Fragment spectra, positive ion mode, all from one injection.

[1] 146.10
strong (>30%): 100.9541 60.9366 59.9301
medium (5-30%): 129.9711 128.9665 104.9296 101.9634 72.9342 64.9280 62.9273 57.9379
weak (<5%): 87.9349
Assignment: Reads as inorganic or metal-containing ion. RT 1046 s.

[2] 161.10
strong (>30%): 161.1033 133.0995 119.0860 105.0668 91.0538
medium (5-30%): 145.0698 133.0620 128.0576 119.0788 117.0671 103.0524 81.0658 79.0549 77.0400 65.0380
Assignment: Not annotated. RT 1047 s.

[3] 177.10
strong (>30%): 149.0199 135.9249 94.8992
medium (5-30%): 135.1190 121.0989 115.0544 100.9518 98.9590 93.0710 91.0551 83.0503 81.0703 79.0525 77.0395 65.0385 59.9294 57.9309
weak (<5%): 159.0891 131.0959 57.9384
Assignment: No annotation. RT 1047 s.

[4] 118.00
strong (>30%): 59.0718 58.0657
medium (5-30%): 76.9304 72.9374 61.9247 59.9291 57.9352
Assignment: Reads as inorganic or metal-containing ion. A better scan would help confirm this. RT 1047 s.

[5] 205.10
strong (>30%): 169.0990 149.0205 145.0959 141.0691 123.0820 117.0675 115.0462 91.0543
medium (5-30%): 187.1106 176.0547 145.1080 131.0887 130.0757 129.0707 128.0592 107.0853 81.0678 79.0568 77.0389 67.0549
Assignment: Not annotated. RT 1047 s.

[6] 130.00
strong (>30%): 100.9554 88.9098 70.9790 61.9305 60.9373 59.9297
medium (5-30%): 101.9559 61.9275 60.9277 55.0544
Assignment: Reads as inorganic or metal-containing ion. RT 1047 s.

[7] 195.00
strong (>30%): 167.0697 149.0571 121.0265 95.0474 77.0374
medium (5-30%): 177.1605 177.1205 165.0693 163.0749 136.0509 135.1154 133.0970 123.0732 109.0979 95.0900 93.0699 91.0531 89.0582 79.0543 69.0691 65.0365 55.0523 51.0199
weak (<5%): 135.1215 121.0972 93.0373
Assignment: No annotation. RT 1047 s.

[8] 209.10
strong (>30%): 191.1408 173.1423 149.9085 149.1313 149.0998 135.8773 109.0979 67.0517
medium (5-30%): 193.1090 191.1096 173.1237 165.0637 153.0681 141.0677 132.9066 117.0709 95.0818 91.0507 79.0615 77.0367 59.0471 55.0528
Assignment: Reads as inorganic or metal-containing ion. A better scan would help confirm this. RT 1047 s.

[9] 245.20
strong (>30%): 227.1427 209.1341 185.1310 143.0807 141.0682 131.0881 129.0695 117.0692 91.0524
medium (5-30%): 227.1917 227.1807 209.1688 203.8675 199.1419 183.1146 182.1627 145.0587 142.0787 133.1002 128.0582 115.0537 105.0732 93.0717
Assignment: Reads as inorganic or metal-containing ion. A better scan would help confirm this. RT 1048 s.

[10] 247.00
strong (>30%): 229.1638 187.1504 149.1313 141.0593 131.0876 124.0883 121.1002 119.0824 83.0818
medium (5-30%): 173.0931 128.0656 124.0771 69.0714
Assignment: Reads as inorganic or metal-containing ion. A better scan would help confirm this. RT 1048 s.

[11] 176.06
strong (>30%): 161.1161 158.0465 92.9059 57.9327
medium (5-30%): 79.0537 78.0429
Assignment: Reads as inorganic or metal-containing ion. A better scan would help confirm this. RT 1048 s.

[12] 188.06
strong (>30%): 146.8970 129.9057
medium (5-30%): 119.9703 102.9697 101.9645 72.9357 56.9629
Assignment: Reads as inorganic or metal-containing ion. A better scan would help confirm this. RT 1048 s.

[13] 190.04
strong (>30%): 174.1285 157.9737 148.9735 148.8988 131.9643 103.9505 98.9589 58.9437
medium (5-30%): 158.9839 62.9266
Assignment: Reads as inorganic or metal-containing ion. A better scan would help confirm this. RT 1048 s.

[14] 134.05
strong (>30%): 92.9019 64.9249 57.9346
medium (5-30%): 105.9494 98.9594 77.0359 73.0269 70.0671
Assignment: Reads as inorganic or metal-containing ion. RT 1048 s.

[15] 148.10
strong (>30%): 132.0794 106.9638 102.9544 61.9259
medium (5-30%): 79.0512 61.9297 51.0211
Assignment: Reads as inorganic or metal-containing ion. A better scan would help confirm this. RT 1049 s.

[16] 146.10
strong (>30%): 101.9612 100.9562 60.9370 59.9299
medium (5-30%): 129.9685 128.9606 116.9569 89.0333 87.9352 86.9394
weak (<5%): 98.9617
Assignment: Reads as inorganic or metal-containing ion. RT 1049 s.

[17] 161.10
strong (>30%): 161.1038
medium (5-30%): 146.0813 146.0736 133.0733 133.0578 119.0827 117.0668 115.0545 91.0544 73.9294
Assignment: No confident match or formula. RT 1049 s.

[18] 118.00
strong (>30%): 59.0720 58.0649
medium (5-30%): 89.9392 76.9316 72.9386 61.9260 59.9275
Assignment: Reads as inorganic or metal-containing ion. A better scan would help confirm this. RT 1049 s.

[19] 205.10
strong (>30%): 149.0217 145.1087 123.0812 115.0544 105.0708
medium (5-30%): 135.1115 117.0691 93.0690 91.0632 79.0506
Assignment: Unknown. RT 1049 s.

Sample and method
Species: Mus musculus
MS platform: ABI Sciex 5600 TripleTOF
Material: serum
Treatment: untreated control
Genotype: wild type
Run details: chromatography: Reversed phase; ACQUITY UPLC BEH C18 (100 x 2.1mm,1.7um)
Study: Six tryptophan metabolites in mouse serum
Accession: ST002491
